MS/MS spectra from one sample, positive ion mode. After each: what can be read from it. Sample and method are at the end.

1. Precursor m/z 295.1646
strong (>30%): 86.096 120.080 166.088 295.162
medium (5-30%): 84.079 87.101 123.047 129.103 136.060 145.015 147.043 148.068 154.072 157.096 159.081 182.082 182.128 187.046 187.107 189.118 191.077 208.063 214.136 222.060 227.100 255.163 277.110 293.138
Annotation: Composition C15H23N2O4+; not identified further. A better scan would help confirm this. Retention time: 1.6 min.

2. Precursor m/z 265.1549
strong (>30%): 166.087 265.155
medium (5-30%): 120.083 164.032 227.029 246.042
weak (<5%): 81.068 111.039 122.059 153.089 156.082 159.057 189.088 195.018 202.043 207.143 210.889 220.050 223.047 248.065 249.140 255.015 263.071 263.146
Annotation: Tentative composition C14H21N2O3+. A better scan would help confirm this. Retention time: 1.8 min.

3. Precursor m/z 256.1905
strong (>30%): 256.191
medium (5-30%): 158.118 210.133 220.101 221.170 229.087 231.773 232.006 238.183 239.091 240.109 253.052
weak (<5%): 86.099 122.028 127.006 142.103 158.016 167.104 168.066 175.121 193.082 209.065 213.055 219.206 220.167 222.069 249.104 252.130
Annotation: Tentative composition C14H26NO3+. Retention time: 1.8 min.

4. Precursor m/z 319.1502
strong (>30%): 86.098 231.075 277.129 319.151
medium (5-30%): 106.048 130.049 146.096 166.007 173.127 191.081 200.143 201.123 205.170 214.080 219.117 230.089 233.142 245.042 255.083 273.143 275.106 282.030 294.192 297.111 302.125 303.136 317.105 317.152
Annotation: Tentative composition C14H19N6O3+. A better scan would help confirm this. Retention time: 1.7 min.

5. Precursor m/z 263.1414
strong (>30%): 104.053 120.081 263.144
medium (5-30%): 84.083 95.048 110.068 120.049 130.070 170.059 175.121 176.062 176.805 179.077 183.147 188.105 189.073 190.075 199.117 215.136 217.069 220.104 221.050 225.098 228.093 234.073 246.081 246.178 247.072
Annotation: Likely formula C11H22N2O3S ([M+H]+, ion C11H23N2O3S+). Likely class: Carboxylic acids and derivatives. A better scan would help confirm this. Retention time: 1.7 min.
Peak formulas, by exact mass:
- 263.144: C11H23N2O3S+ precursor
- 175.121: C11H15N2+
- 120.081: C8H10N+
- 104.053: C4H10NS+
- 95.048: C6H7O+

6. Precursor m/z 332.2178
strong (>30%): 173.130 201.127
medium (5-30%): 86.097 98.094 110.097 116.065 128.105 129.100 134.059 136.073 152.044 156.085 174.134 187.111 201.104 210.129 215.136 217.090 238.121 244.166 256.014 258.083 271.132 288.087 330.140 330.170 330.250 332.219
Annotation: Tentative composition C15H30N3O5+. A better scan would help confirm this. Retention time: 1.9 min.

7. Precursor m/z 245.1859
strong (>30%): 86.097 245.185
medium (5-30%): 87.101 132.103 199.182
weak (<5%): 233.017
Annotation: Likely formula C12H24N2O3 ([M+H]+, ion C12H25N2O3+). Likely class: Carboxylic acids and derivatives. A better scan would help confirm this. Retention time: 1.9 min.
Peak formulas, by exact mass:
- 245.185: C12H25N2O3+ precursor
- 132.103: C6H14NO2+
- 86.097: C5H12N+
Structure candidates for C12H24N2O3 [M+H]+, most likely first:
- 20% Leucylleucine, CC(C)CC(N)C(=O)NC(CC(C)C)C(=O)O
- 10% H-Leu-Ile-OH, CCC(C)C(NC(=O)C(N)CC(C)C)C(=O)O
- 5% H-Ile-Leu-OH, CCC(C)C(N)C(=O)NC(CC(C)C)C(=O)O
- 65% none of these

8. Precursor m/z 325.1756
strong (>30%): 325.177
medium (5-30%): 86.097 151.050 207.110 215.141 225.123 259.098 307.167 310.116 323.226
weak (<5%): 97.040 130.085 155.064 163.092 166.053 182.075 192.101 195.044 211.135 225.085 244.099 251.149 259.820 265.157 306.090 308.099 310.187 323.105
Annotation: By mass alone: 97.040 C4H5N2O+, 86.097 C5H12N+. Retention time: 1.9 min.

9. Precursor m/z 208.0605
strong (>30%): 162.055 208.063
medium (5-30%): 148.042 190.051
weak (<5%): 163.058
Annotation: Likely formula C10H9NO4 ([M+H]+, ion C10H10NO4+). A better scan would help confirm this. Retention time: 1.7 min.
Peak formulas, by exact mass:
- 162.055: C9H8NO2+

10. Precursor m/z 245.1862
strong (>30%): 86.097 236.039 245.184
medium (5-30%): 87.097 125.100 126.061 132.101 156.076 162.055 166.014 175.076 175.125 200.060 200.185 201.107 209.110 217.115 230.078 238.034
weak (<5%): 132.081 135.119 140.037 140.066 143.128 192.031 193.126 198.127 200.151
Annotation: Likely formula C12H24N2O3 ([M+H]+, ion C12H25N2O3+). Likely class: Carboxylic acids and derivatives. Retention time: 1.7 min.
Peak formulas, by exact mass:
- 245.184: C12H25N2O3+ precursor
- 132.101: C6H14NO2+
- 132.081: C9H10N+
- 86.097: C5H12N+
Structure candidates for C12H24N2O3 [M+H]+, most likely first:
- 10% Leucylleucine, CC(C)CC(N)C(=O)NC(CC(C)C)C(=O)O
- 7% H-Leu-Ile-OH, CCC(C)C(NC(=O)C(N)CC(C)C)C(=O)O
- 83% none of these

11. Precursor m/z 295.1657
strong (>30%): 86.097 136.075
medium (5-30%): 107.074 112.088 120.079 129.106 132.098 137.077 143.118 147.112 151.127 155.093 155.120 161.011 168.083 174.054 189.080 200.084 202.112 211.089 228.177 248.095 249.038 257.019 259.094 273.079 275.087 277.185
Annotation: By mass alone: 147.112 C6H15N2O2+, 86.097 C5H12N+. Retention time: 1.8 min.

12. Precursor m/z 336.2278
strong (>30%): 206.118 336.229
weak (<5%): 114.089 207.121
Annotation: Likely formula C18H29N3O3 ([M+H]+, ion C18H30N3O3+). A better scan would help confirm this. Retention time: 1.6 min.
Peak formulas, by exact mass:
- 336.229: C18H30N3O3+ precursor
- 206.118: C12H16NO2+

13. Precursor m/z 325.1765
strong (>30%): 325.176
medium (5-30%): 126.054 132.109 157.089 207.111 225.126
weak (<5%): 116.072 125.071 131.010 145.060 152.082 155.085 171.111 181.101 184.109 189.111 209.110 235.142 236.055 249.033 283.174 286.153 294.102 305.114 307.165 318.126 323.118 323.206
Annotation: Neutral losses: H2O to 307.165. By mass alone: 155.085 C12H11+, 145.060 C5H9N2O3+. Formula candidates: C16H25N2O5+ 0.27. Retention time: 1.9 min.

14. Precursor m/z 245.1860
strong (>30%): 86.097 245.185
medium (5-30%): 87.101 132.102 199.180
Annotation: Likely formula C12H24N2O3 ([M+H]+, ion C12H25N2O3+). Likely class: Carboxylic acids and derivatives. Retention time: 1.8 min.
Peak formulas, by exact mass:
- 245.185: C12H25N2O3+ precursor
- 199.180: C11H23N2O+
- 132.102: C6H14NO2+
- 86.097: C5H12N+

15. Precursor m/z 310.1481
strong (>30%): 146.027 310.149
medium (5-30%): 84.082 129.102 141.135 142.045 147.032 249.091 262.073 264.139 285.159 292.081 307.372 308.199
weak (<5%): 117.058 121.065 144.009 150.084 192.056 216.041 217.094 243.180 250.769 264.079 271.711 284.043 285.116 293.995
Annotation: Tentative composition C16H24NO3S+. A better scan would help confirm this. Retention time: 1.8 min.

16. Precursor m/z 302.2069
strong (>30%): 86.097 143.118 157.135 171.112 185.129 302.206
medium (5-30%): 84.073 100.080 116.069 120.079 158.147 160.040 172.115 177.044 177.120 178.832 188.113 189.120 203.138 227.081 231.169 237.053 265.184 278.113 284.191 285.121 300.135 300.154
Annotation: Tentative composition C14H28N3O4+. A better scan would help confirm this. Retention time: 1.9 min.
Peak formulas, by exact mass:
- 302.206: C14H28N3O4+ precursor
- 231.169: C11H23N2O3+
- 203.138: C9H19N2O3+
- 185.129: C9H17N2O2+
- 171.112: C8H15N2O2+
- 160.040: C9H6NO2+
- 143.118: C7H15N2O+
- 86.097: C5H12N+
Structure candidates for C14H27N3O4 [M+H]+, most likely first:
- 5% Ile-Gly-Ile, CCC(C)C(N)C(=O)NCC(=O)NC(C(=O)O)C(C)CC
- 4% Gly-Ile-Ile, CCC(C)C(NC(=O)C(NC(=O)CN)C(C)CC)C(=O)O
- 3% CC(C)CC(N)C(=O)NCC(=O)NC(CC(C)C)C(=O)O
- 3% Ile-Gly-Leu, CCC(C)C(N)C(=O)NCC(=O)NC(CC(C)C)C(=O)O
- 85% none of these

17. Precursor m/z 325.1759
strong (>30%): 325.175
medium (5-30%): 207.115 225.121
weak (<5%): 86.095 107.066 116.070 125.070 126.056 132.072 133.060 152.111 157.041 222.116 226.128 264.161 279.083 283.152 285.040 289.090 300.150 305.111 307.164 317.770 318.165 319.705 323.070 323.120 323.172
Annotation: Neutral losses: H2O to 307.164. Formula candidates: C16H25N2O5+ 0.60. The first would be C16H24N2O5 as [M+H]+. Under C16H25N2O5+: peaks explained: 307.164 C16H23N2O4+, 283.152 C15H23O5+, 264.161 C15H22NO3+, 225.121 C11H17N2O3+, 133.060 C4H9N2O3+, 126.056 C6H8NO2+, 125.070 C6H9N2O+, 116.070 C5H10NO2+. Retention time: 1.9 min.

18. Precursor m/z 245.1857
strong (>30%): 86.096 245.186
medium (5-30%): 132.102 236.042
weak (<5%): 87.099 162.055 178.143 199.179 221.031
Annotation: Likely formula C12H24N2O3 ([M+H]+, ion C12H25N2O3+). Likely class: Carboxylic acids and derivatives. A better scan would help confirm this. Retention time: 1.8 min.
Peak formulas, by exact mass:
- 245.186: C12H25N2O3+ precursor
- 199.179: C11H23N2O+
- 178.143: C8H20NO3+
- 132.102: C6H14NO2+
- 86.096: C5H12N+
Structure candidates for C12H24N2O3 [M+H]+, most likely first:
- 17% Leucylleucine, CC(C)CC(N)C(=O)NC(CC(C)C)C(=O)O
- 10% H-Leu-Ile-OH, CCC(C)C(NC(=O)C(N)CC(C)C)C(=O)O
- 6% H-Ile-Leu-OH, CCC(C)C(N)C(=O)NC(CC(C)C)C(=O)O
- 6% 2-(2-aminohexanoylamino)-4-methylpentanoic acid, CCCCC(N)C(=O)NC(CC(C)C)C(=O)O
- 61% none of these

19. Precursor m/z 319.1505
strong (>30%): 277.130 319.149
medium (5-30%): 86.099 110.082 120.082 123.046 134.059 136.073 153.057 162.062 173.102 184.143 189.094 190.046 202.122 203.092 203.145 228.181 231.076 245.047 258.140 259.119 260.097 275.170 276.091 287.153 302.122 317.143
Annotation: Tentative composition C14H19N6O3+. A better scan would help confirm this. Retention time: 1.7 min.
Peak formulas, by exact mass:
- 319.149: C14H19N6O3+ precursor
- 302.122: C14H16N5O3+
- 277.130: C13H17N4O3+
- 259.119: C13H15N4O2+
- 231.076: C12H11N2O3+
- 203.092: C10H11N4O+
- 173.102: C6H13N4O2+
- 134.059: C8H8NO+
- 120.082: C8H10N+

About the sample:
Organism: Mus musculus
Mass spectrometer: maXis
Material: cecum
Data set: CalTech murine model autism study
Tags: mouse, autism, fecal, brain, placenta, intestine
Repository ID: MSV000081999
